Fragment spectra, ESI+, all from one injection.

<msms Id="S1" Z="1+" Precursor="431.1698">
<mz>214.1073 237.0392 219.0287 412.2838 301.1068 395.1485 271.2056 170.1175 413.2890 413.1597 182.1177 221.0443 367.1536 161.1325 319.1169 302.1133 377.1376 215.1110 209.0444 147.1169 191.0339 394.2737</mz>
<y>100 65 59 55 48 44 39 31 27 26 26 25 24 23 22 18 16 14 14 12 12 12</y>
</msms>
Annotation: Tentative composition C23H27O8+. (p = 0.85). RT = 7.2 min.
Fragment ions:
413.1597 C23H25O7+ loss of H2O
395.1485 C23H23O6+ loss of 2 H2O
377.1376 C23H21O5+ loss of 3 H2O
367.1536 C22H23O5+ loss of CH2O2 + H2O
319.1169 C17H19O6+
301.1068 C17H17O5+
237.0392 C11H9O6+
221.0443 C11H9O5+
219.0287 C11H7O5+
209.0444 C10H9O5+
191.0339 C10H7O4+
161.1325 C12H17+
147.1169 C11H15+

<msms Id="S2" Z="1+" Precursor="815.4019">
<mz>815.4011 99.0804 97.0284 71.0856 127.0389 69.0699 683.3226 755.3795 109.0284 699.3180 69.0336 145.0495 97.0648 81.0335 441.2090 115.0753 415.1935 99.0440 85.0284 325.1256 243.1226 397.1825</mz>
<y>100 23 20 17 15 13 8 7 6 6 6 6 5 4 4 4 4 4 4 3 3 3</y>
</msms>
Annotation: Ion C38H64NaO17+, likely [M+Na]+ of C38H64O17; structure open. This ion alone may not settle the call. (p = 0.75). RT = 7.1 min.
Fragment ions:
815.4011 C38H64NaO17+ (precursor)
755.3795 C36H60NaO15+ loss of C2H4O2
699.3180 C32H52NaO15+
683.3226 C32H52NaO14+
441.2090 C20H34NaO9+
415.1935 C18H32NaO9+
397.1825 C18H30NaO8+
325.1256 C14H22NaO7+
243.1226 C12H19O5+
145.0495 C6H9O4+
127.0389 C6H7O3+
115.0753 C6H11O2+
109.0284 C6H5O2+
99.0804 C6H11O+
99.0440 C5H7O2+
97.0648 C6H9O+
97.0284 C5H5O2+
85.0284 C4H5O2+
81.0335 C5H5O+
71.0856 C5H11+
69.0699 C5H9+
69.0336 C4H5O+

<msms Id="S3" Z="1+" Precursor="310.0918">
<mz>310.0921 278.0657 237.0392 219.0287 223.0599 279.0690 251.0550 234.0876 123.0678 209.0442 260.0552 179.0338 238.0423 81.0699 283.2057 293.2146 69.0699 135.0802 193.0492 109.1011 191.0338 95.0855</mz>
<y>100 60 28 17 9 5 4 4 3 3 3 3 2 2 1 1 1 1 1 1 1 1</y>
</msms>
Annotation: Candidate ion formulas, none certain: C14H16NO7+, score 0.81. Under C14H16NO7+: main product ions: 278.0657 C13H12NO6+, 260.0552 C13H10NO5+, 251.0550 C12H11O6+, 237.0392 C11H9O6+, 223.0599 C11H11O5+, 219.0287 C11H7O5+, 209.0442 C10H9O5+, 179.0338 C9H7O4+. Losses from the precursor: CH4O to 278.0657, C3H9NO2 to 219.0287. RT = 7.2 min

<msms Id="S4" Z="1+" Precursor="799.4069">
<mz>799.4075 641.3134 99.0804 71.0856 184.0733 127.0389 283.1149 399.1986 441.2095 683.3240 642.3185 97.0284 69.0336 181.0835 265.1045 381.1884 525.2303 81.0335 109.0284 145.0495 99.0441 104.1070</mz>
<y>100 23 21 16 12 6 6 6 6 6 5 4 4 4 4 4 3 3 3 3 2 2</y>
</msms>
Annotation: Fragments with one fitting formula: 145.0495 C6H9O4+, 127.0389 C6H7O3+, 109.0284 C6H5O2+, 104.1070 C5H14NO+, 99.0804 C6H11O+, 99.0441 C5H7O2+, 97.0284 C5H5O2+, 81.0335 C5H5O+, 71.0856 C5H11+, 69.0336 C4H5O+. RT = 7.3 min

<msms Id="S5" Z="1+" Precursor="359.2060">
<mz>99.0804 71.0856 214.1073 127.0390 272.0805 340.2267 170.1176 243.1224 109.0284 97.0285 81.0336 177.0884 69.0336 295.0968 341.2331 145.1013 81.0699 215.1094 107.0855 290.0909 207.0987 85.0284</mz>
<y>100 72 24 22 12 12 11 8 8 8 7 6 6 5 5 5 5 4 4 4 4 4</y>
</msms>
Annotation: The ion is C18H31O7+. This scan alone may not settle the call. (p = 0.92). RT = 7.3 min.
Fragment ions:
243.1224 C12H19O5+
145.1013 C11H13+
127.0390 C6H7O3+
109.0284 C6H5O2+
99.0804 C6H11O+
97.0285 C5H5O2+
81.0699 C6H9+
81.0336 C5H5O+
71.0856 C5H11+
69.0336 C4H5O+

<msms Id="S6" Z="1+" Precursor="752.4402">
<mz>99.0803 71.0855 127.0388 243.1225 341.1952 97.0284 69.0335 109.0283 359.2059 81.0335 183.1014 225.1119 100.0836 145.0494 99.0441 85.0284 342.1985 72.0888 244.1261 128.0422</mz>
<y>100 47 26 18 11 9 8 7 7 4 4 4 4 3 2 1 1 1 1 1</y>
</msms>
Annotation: Tentative composition C36H66NO15+. (p = 0.61). RT = 7.1 min.
Fragment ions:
359.2059 C18H31O7+
341.1952 C18H29O6+
243.1225 C12H19O5+
183.1014 C10H15O3+
127.0388 C6H7O3+
109.0283 C6H5O2+
99.0803 C6H11O+
97.0284 C5H5O2+
81.0335 C5H5O+
71.0855 C5H11+
69.0335 C4H5O+

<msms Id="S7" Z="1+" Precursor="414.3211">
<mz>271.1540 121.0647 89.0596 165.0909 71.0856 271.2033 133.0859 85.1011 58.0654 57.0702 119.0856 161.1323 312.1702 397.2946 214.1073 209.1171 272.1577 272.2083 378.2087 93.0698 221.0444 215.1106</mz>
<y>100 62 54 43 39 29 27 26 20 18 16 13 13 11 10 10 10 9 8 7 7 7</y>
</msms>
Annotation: Tentatively nonoxynol 4, CCCCCCCCCc1ccc(OCCOCCOCCOCCO)cc1 or a related isomer (C23H40O5, [M+NH4]+). (p = 0.50). RT = 7.1 min.
Structure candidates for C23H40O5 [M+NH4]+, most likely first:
CCCCCCC(C)(C)c1ccc(OCCOCCOCCOCCO)cc1, p=30%
nonoxynol 4, CCCCCCCCCc1ccc(OCCOCCOCCOCCO)cc1, p=19%
not listed, p=51%
Fragment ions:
397.2946 C23H41O5+ loss of NH3
271.1540 C14H23O5+
214.1073 C10H16NO4+
209.1171 C12H17O3+
165.0909 C10H13O2+
161.1323 C12H17+
121.0647 C8H9O+
119.0856 C9H11+
93.0698 C7H9+
85.1011 C6H13+
71.0856 C5H11+
57.0702 C4H9+

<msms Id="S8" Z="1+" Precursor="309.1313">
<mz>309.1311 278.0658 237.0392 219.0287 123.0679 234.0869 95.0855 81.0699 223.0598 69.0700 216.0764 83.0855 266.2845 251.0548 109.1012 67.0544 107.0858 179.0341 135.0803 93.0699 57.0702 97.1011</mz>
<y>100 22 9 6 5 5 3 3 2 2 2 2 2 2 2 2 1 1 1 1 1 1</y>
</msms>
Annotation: Tentative composition C14H22NaO6+. This scan alone may not settle the call. RT = 7.3 min

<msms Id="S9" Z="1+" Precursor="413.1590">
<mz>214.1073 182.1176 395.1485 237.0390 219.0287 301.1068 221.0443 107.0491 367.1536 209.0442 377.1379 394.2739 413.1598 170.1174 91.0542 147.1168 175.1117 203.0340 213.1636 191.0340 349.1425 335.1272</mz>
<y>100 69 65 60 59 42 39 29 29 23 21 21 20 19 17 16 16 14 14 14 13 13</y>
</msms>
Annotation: The ion is C23H25O7+. (p = 0.99). RT = 7.2 min.
Fragment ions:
413.1598 C23H25O7+ (precursor)
395.1485 C23H23O6+ loss of H2O
377.1379 C23H21O5+ loss of 2 H2O
367.1536 C22H23O5+ loss of CH2O2
349.1425 C22H21O4+ loss of CH2O2 + H2O
335.1272 C21H19O4+ loss of C2H6O3
301.1068 C17H17O5+
237.0390 C11H9O6+
221.0443 C11H9O5+
219.0287 C11H7O5+
213.1636 C16H21+
209.0442 C10H9O5+
203.0340 C11H7O4+
191.0340 C10H7O4+
175.1117 C12H15O+
147.1168 C11H15+
107.0491 C7H7O+
91.0542 C7H7+

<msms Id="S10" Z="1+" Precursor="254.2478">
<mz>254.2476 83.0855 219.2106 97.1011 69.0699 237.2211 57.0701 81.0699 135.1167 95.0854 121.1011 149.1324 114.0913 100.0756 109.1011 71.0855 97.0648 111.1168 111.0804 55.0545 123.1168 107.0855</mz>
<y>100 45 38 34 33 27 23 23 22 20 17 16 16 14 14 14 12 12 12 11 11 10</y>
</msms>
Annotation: Ion C16H32NO+, likely [M+H]+ of C16H31NO; structure open. Class: Fatty Acyls. (p = 0.75). RT = 7.2 min.
Fragment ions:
254.2476 C16H32NO+ (precursor)
237.2211 C16H29O+ loss of NH3
219.2106 C16H27+ loss of H2O + NH3
135.1167 C10H15+
123.1168 C9H15+
114.0913 C6H12NO+
111.1168 C8H15+
111.0804 C7H11O+
109.1011 C8H13+
107.0855 C8H11+
100.0756 C5H10NO+
97.1011 C7H13+
97.0648 C6H9O+
95.0854 C7H11+
83.0855 C6H11+
81.0699 C6H9+
71.0855 C5H11+
69.0699 C5H9+
57.0701 C4H9+
55.0545 C4H7+

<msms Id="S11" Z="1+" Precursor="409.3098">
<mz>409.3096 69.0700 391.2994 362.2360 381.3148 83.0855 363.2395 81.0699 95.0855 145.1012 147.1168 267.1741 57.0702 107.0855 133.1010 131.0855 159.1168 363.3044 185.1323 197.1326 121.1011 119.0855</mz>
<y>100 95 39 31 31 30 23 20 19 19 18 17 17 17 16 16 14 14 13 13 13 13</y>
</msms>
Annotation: Tentative composition C28H41O2+. (p = 0.81). RT = 7.2 min.
Fragment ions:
409.3096 C28H41O2+ (precursor)
391.2994 C28H39O+ loss of H2O
381.3148 C27H41O+ loss of CO
363.3044 C27H39+ loss of CH2O2
267.1741 C19H23O+
197.1326 C15H17+
185.1323 C14H17+
159.1168 C12H15+
147.1168 C11H15+
145.1012 C11H13+
133.1010 C10H13+
131.0855 C10H11+
119.0855 C9H11+
107.0855 C8H11+
95.0855 C7H11+
83.0855 C6H11+
81.0699 C6H9+
69.0700 C5H9+
57.0702 C4H9+

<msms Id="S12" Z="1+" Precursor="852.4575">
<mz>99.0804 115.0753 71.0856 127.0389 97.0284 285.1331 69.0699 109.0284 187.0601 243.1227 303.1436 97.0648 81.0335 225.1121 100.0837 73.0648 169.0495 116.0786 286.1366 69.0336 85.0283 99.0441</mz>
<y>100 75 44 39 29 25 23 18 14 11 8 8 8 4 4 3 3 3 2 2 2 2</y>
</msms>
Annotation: Tentative composition C40H70NO18+. This ion alone may not settle the call. (p = 0.71). RT = 7.3 min.
Fragment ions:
303.1436 C14H23O7+
285.1331 C14H21O6+
243.1227 C12H19O5+
187.0601 C8H11O5+
127.0389 C6H7O3+
115.0753 C6H11O2+
109.0284 C6H5O2+
99.0804 C6H11O+
97.0648 C6H9O+
97.0284 C5H5O2+
81.0335 C5H5O+
71.0856 C5H11+
69.0699 C5H9+

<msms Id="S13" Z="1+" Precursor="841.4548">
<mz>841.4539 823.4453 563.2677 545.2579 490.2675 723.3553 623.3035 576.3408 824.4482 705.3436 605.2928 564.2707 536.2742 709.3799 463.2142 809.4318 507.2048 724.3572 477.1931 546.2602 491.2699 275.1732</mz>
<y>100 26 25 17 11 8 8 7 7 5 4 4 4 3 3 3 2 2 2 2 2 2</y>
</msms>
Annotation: Losses from the precursor: H2O to 823.4453. RT = 7.3 min

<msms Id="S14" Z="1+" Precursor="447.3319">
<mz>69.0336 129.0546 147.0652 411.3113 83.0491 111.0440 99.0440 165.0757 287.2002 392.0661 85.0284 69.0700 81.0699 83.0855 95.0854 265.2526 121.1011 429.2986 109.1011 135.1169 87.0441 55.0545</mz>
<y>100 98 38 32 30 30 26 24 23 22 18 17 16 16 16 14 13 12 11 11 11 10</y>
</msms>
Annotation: Ion C24H47O7+, likely [M+H]+ of C24H46O7; structure open. Class: Fatty Acyls. (p = 0.98). RT = 7.2 min.
Fragment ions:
411.3113 C24H43O5+ loss of 2 H2O
265.2526 C18H33O+
165.0757 C6H13O5+
147.0652 C6H11O4+
135.1169 C10H15+
129.0546 C6H9O3+
111.0440 C6H7O2+
109.1011 C8H13+
99.0440 C5H7O2+
95.0854 C7H11+
87.0441 C4H7O2+
85.0284 C4H5O2+
83.0855 C6H11+
83.0491 C5H7O+
81.0699 C6H9+
69.0700 C5H9+
69.0336 C4H5O+
55.0545 C4H7+

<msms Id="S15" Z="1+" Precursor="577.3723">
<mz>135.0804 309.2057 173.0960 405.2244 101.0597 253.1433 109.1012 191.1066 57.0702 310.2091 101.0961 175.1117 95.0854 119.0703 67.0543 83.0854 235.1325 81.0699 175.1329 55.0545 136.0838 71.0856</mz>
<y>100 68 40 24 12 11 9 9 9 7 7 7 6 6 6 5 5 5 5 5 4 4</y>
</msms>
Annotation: Ion C33H53O8+, likely [M+H]+ of C33H52O8; structure open. (p = 0.79). RT = 7.1 min.
Structure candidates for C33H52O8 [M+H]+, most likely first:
CCCCOCCOCC(O)COc1ccc(C(C)(C)c2ccc(OCC(O)COCCOCCCC)cc2)cc1 (in silico), p=17%
not listed, p=83%
Fragment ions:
309.2057 C18H29O4+
253.1433 C14H21O4+
235.1325 C14H19O3+
191.1066 C12H15O2+
175.1329 C9H19O3+
175.1117 C12H15O+
173.0960 C12H13O+
135.0804 C9H11O+
119.0703 C5H11O3+
109.1012 C8H13+
101.0961 C6H13O+
101.0597 C5H9O2+
95.0854 C7H11+
83.0854 C6H11+
81.0699 C6H9+
71.0856 C5H11+
67.0543 C5H7+
57.0702 C4H9+
55.0545 C4H7+

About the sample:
Sample origin: Alternaria
MS platform: Q Exactive
Study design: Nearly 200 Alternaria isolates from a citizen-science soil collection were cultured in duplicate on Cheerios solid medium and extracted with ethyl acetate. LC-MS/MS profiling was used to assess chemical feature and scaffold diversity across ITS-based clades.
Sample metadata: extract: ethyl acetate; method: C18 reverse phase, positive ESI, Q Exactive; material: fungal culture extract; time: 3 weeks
Data set: Chemical and Genetic Fungal Diversity
Repository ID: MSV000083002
